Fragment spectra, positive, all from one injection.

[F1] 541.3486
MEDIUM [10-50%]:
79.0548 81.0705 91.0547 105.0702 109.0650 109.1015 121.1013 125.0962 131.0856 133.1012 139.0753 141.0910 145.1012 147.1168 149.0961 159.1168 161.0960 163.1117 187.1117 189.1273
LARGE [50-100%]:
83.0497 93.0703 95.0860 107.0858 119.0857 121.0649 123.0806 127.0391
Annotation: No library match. Tentative formulas, best first: C28H49N2O8+ 0.32; C26H54O9P+ 0.09. Small ions: 163.1117 C11H15O+, 161.0960 C11H13O+, 159.1168 C12H15+, 149.0961 C10H13O+, 147.1168 C11H15+, 145.1012 C11H13+, 141.0910 C8H13O2+, 133.1012 C10H13+, 131.0856 C10H11+, 127.0391 C6H7O3+, 125.0962 C8H13O+, 123.0806 C8H11O+, 121.1013 C9H13+, 121.0649 C8H9O+, 119.0857 C9H11+, 109.1015 C8H13+, 109.0650 C7H9O+, 107.0858 C8H11+, 105.0702 C8H9+, 95.0860 C7H11+, 93.0703 C7H9+, 91.0547 C7H7+, 83.0497 C5H7O+, 81.0705 C6H9+, 79.0548 C6H7+. Commonly read as 91.0547 (benzyl or tropylium), though other structures fit. It comes off at 12.2 min.

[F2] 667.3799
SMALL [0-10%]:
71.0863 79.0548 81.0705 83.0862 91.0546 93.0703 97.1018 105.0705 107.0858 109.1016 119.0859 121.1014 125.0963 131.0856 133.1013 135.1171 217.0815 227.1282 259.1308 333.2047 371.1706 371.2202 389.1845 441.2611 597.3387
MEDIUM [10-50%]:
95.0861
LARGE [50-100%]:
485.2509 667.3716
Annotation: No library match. Formula: undetermined. Small ions: 109.1016 C8H13+, 107.0858 C8H11+, 97.1018 C7H13+, 95.0861 C7H11+, 83.0862 C6H11+, 81.0705 C6H9+. It comes off at 12.2 min.

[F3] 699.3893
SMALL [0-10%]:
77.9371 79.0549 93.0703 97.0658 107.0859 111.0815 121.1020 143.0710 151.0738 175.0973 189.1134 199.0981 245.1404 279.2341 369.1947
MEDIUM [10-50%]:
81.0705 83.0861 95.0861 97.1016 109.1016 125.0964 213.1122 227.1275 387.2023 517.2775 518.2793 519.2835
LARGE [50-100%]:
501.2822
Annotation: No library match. Formula: undetermined. Small ions: 143.0710 C7H11O3+, 125.0964 C8H13O+, 109.1016 C8H13+, 107.0859 C8H11+, 97.1016 C7H13+, 95.0861 C7H11+, 93.0703 C7H9+, 83.0861 C6H11+, 81.0705 C6H9+. It comes off at 12.3 min.

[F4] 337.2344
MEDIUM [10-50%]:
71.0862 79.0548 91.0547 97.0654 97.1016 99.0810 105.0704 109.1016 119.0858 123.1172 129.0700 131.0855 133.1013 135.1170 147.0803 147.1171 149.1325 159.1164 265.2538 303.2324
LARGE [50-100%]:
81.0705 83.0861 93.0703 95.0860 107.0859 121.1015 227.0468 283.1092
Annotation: Best ion formula, uncertain: C18H34NaO4+. The call may need more than this one scan. Estimated probability 0.57. It comes off at 12.3 min.
Annotated peaks: 71.0862: C5H11+ | 79.0548: C6H7+ | 81.0705: C6H9+ | 83.0861: C6H11+ | 91.0547: C7H7+ | 93.0703: C7H9+ | 95.0860: C7H11+ | 97.0654: C6H9O+ | 97.1016: C7H13+ | 99.0810: C6H11O+ | 105.0704: C8H9+ | 107.0859: C8H11+ | 109.1016: C8H13+ | 119.0858: C9H11+ | 121.1015: C9H13+ | 123.1172: C9H15+ | 129.0700: C10H9+ | 131.0855: C10H11+ | 133.1013: C10H13+ | 135.1170: C10H15+ | 147.0803: C10H11O+ (loss of C8H23NaO3) | 147.1171: C11H15+ (loss of C7H19NaO4) | 149.1325: C11H17+ (loss of C7H17NaO4) | 159.1164: C12H15+ (loss of C6H19NaO4)

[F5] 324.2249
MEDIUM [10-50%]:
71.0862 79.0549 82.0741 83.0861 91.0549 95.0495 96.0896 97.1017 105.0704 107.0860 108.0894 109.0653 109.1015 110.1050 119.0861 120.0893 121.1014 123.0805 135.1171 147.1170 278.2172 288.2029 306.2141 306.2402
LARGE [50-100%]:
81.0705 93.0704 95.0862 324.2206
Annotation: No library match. Formula: undetermined. Losses from the precursor: H2O to 306.2141. Small ions: 123.0805 C8H11O+, 121.1014 C9H13+, 119.0861 C9H11+, 109.1015 C8H13+, 109.0653 C7H9O+, 107.0860 C8H11+, 105.0704 C8H9+, 97.1017 C7H13+, 95.0862 C7H11+, 95.0495 C6H7O+, 93.0704 C7H9+, 91.0549 C7H7+, 83.0861 C6H11+. Commonly read as 91.0549 (benzyl or tropylium), though other structures fit. It comes off at 12.3 min.

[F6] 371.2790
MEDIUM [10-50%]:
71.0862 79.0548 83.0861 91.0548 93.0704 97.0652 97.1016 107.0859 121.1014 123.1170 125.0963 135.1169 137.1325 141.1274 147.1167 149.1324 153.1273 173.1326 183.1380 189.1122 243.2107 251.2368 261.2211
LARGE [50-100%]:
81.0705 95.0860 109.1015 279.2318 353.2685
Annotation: A weak lead: MG 18:2;O, C21H38O5, [M+H]+. Estimated probability 0.58. It comes off at 12.3 min.
Annotated peaks: 71.0862: C5H11+ | 79.0548: C6H7+ | 81.0705: C6H9+ | 83.0861: C6H11+ | 91.0548: C7H7+ | 93.0704: C7H9+ | 95.0860: C7H11+ | 97.0652: C6H9O+ | 97.1016: C7H13+ | 107.0859: C8H11+ | 109.1015: C8H13+ | 121.1014: C9H13+ | 123.1170: C9H15+ | 125.0963: C8H13O+ | 135.1169: C10H15+ | 137.1325: C10H17+ | 141.1274: C9H17O+ | 147.1167: C11H15+ | 149.1324: C11H17+ | 153.1273: C10H17O+ | 173.1326: C13H17+ (loss of C8H22O5) | 183.1380: C11H19O2+ (loss of C10H20O3) | 189.1122: C9H17O4+ (loss of C12H22O) | 243.2107: C18H27+ (loss of C3H12O5) | 251.2368: C17H31O+ (loss of C4H8O4) | 261.2211: C18H29O+ (loss of C3H10O4) | 279.2318: C18H31O2+ (loss of C3H8O3) | 353.2685: C21H37O4+ (loss of H2O)

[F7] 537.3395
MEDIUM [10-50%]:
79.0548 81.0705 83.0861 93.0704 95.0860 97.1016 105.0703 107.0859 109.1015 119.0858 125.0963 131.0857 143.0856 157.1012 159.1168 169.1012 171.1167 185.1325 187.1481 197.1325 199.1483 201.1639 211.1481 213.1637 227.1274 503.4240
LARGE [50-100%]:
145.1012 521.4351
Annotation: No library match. Formula: undetermined. Small ions: 171.1167 C13H15+, 169.1012 C13H13+, 159.1168 C12H15+, 157.1012 C12H13+, 145.1012 C11H13+, 143.0856 C11H11+, 131.0857 C10H11+, 125.0963 C8H13O+, 119.0858 C9H11+, 109.1015 C8H13+, 107.0859 C8H11+, 105.0703 C8H9+, 97.1016 C7H13+, 95.0860 C7H11+, 93.0704 C7H9+, 83.0861 C6H11+, 81.0705 C6H9+, 79.0548 C6H7+. It comes off at 12.4 min.

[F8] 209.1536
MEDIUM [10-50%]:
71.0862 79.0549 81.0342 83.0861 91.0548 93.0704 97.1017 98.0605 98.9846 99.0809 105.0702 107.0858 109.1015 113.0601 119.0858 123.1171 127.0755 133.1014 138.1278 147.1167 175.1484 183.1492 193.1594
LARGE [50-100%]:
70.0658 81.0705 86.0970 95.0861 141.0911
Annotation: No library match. Formula: undetermined. Losses from the precursor: C5H8 to 141.0911. Small ions: 147.1167 C11H15+, 141.0911 C8H13O2+, 138.1278 C9H16N+, 133.1014 C10H13+, 127.0755 C7H11O2+, 123.1171 C9H15+, 119.0858 C9H11+, 113.0601 C6H9O2+, 109.1015 C8H13+, 107.0858 C8H11+, 105.0702 C8H9+, 99.0809 C6H11O+, 97.1017 C7H13+, 95.0861 C7H11+, 93.0704 C7H9+, 91.0548 C7H7+, 86.0970 C5H12N+, 83.0861 C6H11+, 81.0705 C6H9+. Commonly read as 91.0548 (benzyl or tropylium), 86.0970 (leucine or isoleucine immonium), though other structures fit. It comes off at 12.4 min.

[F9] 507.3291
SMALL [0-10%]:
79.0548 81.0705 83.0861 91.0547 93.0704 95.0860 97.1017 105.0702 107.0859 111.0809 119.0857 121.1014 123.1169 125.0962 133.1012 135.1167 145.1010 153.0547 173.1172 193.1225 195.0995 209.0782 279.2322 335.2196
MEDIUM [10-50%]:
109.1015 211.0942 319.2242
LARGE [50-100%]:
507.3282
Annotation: Ion C27H48NaO7+, likely [M+Na]+ of C27H48O7; structure open. Estimated probability 0.84. It comes off at 12.4 min.
Annotated peaks: 79.0548: C6H7+ | 81.0705: C6H9+ | 83.0861: C6H11+ | 91.0547: C7H7+ | 93.0704: C7H9+ | 95.0860: C7H11+ | 97.1017: C7H13+ | 105.0702: C8H9+ | 107.0859: C8H11+ | 109.1015: C8H13+ | 111.0809: C7H11O+ | 119.0857: C9H11+ | 121.1014: C9H13+ | 123.1169: C9H15+ | 125.0962: C8H13O+ | 133.1012: C10H13+ | 135.1167: C10H15+ | 145.1010: C11H13+ | 153.0547: C8H9O3+ | 173.1172: C9H17O3+ | 193.1225: C12H17O2+ | 195.0995: C9H16NaO3+ | 209.0782: C9H14NaO4+ | 211.0942: C9H16NaO4+ | 279.2322: C18H31O2+ | 319.2242: C18H32NaO3+ (loss of C9H16O4) | 335.2196: C18H32NaO4+ (loss of C9H16O3) | 507.3282: precursor

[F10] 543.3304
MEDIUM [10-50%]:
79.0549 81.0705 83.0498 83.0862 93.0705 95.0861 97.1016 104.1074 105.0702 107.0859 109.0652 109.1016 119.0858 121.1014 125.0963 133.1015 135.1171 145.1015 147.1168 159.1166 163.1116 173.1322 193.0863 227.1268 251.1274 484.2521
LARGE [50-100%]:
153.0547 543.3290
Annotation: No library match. Formula: undetermined. Small ions: 163.1116 C11H15O+, 153.0547 C8H9O3+, 147.1168 C11H15+, 145.1015 C11H13+, 135.1171 C10H15+, 133.1015 C10H13+, 125.0963 C8H13O+, 121.1014 C9H13+, 119.0858 C9H11+, 109.1016 C8H13+, 109.0652 C7H9O+, 107.0859 C8H11+, 105.0702 C8H9+, 104.1074 C5H14NO+, 97.1016 C7H13+, 95.0861 C7H11+, 93.0705 C7H9+, 83.0862 C6H11+. Commonly read as 104.1074 (choline), though other structures fit. It comes off at 12.4 min.

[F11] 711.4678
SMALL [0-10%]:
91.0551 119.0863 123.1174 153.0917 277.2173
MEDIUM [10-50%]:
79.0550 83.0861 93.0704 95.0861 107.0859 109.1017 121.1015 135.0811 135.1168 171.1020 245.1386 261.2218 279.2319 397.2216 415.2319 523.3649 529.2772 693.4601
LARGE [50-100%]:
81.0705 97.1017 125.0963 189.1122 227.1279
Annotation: Best ion formula, uncertain: C39H67O11+. It comes off at 12.4 min.
Annotated peaks: 79.0550: C6H7+ | 81.0705: C6H9+ | 83.0861: C6H11+ | 91.0551: C7H7+ | 93.0704: C7H9+ | 95.0861: C7H11+ | 97.1017: C7H13+ | 107.0859: C8H11+ | 109.1017: C8H13+ | 119.0863: C9H11+ | 121.1015: C9H13+ | 123.1174: C9H15+ | 125.0963: C8H13O+ | 135.0811: C9H11O+ | 135.1168: C10H15+ | 153.0917: C9H13O2+ | 171.1020: C9H15O3+ | 189.1122: C9H17O4+ | 227.1279: C12H19O4+ | 245.1386: C12H21O5+ | 261.2218: C18H29O+ | 277.2173: C18H29O2+ | 279.2319: C18H31O2+ | 523.3649: C30H51O7+ (loss of C9H16O4) | 693.4601: C39H65O10+ (loss of H2O)

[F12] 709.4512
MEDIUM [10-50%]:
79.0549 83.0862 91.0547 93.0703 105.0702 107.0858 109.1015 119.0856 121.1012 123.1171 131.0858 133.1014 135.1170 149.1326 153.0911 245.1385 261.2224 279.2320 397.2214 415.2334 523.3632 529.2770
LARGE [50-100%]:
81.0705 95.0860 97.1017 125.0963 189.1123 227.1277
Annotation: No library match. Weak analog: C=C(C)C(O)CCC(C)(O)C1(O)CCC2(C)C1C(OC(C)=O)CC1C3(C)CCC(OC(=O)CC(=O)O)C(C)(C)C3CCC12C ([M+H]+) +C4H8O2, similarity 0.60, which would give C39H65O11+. Formula: undetermined. Small ions: 149.1326 C11H17+, 135.1170 C10H15+, 133.1014 C10H13+, 131.0858 C10H11+, 125.0963 C8H13O+, 123.1171 C9H15+, 121.1012 C9H13+, 119.0856 C9H11+, 109.1015 C8H13+, 107.0858 C8H11+, 105.0702 C8H9+, 97.1017 C7H13+, 95.0860 C7H11+, 93.0703 C7H9+, 91.0547 C7H7+, 83.0862 C6H11+. It comes off at 12.5 min.

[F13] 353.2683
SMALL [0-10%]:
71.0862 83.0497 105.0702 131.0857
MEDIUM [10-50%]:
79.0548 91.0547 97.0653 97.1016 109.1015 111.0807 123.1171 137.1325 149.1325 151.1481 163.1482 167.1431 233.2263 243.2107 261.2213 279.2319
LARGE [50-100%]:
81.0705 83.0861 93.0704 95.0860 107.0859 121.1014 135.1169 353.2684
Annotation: Likely the lipid MG 18:3 (C21H36O4, [M+H]+). Estimated probability 0.89. It comes off at 12.5 min.
Annotated peaks: 71.0862: C5H11+ | 79.0548: C6H7+ | 81.0705: C6H9+ | 83.0497: C5H7O+ | 83.0861: C6H11+ | 91.0547: C7H7+ | 93.0704: C7H9+ | 95.0860: C7H11+ | 97.0653: C6H9O+ | 97.1016: C7H13+ | 105.0702: C8H9+ | 107.0859: C8H11+ | 109.1015: C8H13+ | 111.0807: C7H11O+ | 121.1014: C9H13+ | 123.1171: C9H15+ | 131.0857: C10H11+ | 135.1169: C10H15+ | 137.1325: C10H17+ | 149.1325: C11H17+ | 151.1481: C11H19+ | 163.1482: C12H19+ (loss of C9H18O4) | 167.1431: C11H19O+ (loss of C10H18O3) | 233.2263: C17H29+ (loss of C4H8O4) | 243.2107: C18H27+ (loss of C3H10O4) | 261.2213: C18H29O+ (loss of C3H8O3) | 279.2319: C18H31O2+ (loss of C3H6O2) | 353.2684: precursor

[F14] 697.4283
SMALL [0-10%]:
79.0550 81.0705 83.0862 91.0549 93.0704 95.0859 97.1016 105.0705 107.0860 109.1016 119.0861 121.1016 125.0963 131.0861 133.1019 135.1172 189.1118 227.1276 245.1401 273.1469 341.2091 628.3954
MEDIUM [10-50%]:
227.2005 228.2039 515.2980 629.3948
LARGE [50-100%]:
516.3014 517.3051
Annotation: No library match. Formula: undetermined. Small ions: 125.0963 C8H13O+, 109.1016 C8H13+, 107.0860 C8H11+, 97.1016 C7H13+, 95.0859 C7H11+, 93.0704 C7H9+, 81.0705 C6H9+. It comes off at 12.5 min.

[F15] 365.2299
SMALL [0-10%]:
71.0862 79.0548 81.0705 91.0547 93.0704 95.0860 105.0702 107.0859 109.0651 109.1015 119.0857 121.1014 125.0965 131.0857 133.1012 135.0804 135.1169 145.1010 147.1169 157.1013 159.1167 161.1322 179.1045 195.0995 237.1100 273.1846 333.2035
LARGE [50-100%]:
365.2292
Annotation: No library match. Formula: undetermined. Losses from the precursor: CH4O to 333.2035. Small ions: 159.1167 C12H15+, 157.1013 C12H13+, 147.1169 C11H15+, 135.1169 C10H15+, 135.0804 C9H11O+, 133.1012 C10H13+, 131.0857 C10H11+, 125.0965 C8H13O+, 121.1014 C9H13+, 119.0857 C9H11+, 109.1015 C8H13+, 109.0651 C7H9O+, 107.0859 C8H11+, 105.0702 C8H9+, 95.0860 C7H11+, 93.0704 C7H9+, 91.0547 C7H7+, 79.0548 C6H7+. Commonly read as 91.0547 (benzyl or tropylium), though other structures fit. It comes off at 12.6 min.

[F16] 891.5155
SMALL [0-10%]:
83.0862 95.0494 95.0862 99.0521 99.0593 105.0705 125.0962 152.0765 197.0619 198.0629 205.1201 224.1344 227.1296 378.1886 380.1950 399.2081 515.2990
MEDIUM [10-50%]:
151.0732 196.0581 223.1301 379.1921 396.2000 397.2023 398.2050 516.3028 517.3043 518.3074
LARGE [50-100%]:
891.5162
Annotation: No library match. Formula: undetermined. Small ions: 125.0962 C8H13O+, 105.0705 C8H9+, 95.0494 C6H7O+. It comes off at 12.6 min.

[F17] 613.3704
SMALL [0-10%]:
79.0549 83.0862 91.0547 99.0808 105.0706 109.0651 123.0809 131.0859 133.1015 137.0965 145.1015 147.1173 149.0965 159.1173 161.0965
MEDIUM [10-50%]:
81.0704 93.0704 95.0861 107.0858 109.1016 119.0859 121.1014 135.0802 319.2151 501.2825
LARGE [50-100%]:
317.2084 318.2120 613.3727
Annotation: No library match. Formula: undetermined. Small ions: 159.1173 C12H15+, 149.0965 C10H13O+, 147.1173 C11H15+, 145.1015 C11H13+, 137.0965 C9H13O+, 135.0802 C9H11O+, 133.1015 C10H13+, 131.0859 C10H11+, 123.0809 C8H11O+, 121.1014 C9H13+, 119.0859 C9H11+, 109.1016 C8H13+, 109.0651 C7H9O+, 107.0858 C8H11+, 99.0808 C6H11O+, 95.0861 C7H11+, 93.0704 C7H9+, 91.0547 C7H7+, 81.0704 C6H9+. It comes off at 12.6 min.

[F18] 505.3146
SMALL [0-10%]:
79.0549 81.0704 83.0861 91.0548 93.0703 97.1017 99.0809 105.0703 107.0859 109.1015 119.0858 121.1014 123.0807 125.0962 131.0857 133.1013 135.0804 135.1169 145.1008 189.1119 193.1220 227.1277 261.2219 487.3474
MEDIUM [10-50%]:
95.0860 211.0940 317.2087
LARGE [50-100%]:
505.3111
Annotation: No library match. Formula: undetermined. Small ions: 135.1169 C10H15+, 135.0804 C9H11O+, 133.1013 C10H13+, 131.0857 C10H11+, 125.0962 C8H13O+, 123.0807 C8H11O+, 121.1014 C9H13+, 119.0858 C9H11+, 109.1015 C8H13+, 107.0859 C8H11+, 105.0703 C8H9+, 99.0809 C6H11O+, 97.1017 C7H13+, 95.0860 C7H11+, 93.0703 C7H9+, 91.0548 C7H7+, 83.0861 C6H11+, 81.0704 C6H9+. Commonly read as 91.0548 (benzyl or tropylium), though other structures fit. It comes off at 12.6 min.

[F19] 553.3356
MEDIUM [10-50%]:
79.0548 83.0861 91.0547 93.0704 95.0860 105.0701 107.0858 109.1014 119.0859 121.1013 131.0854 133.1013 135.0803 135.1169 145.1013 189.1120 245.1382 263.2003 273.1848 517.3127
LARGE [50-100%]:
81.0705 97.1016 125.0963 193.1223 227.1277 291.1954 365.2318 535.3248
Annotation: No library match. Formula: undetermined. Small ions: 145.1013 C11H13+, 135.1169 C10H15+, 135.0803 C9H11O+, 133.1013 C10H13+, 131.0854 C10H11+, 125.0963 C8H13O+, 121.1013 C9H13+, 119.0859 C9H11+, 109.1014 C8H13+, 107.0858 C8H11+, 105.0701 C8H9+, 97.1016 C7H13+, 95.0860 C7H11+, 93.0704 C7H9+, 91.0547 C7H7+, 83.0861 C6H11+, 81.0705 C6H9+, 79.0548 C6H7+. Commonly read as 91.0547 (benzyl or tropylium), though other structures fit. It comes off at 12.6 min.

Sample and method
MS platform: Q Exactive
Sample metadata: run type: medium control; medium: OBA agar; extract: ethyl acetate
Project: Streptomyces scabiei 87.22 MYMm/YMSm/OBA positive and negative ionization mode
MassIVE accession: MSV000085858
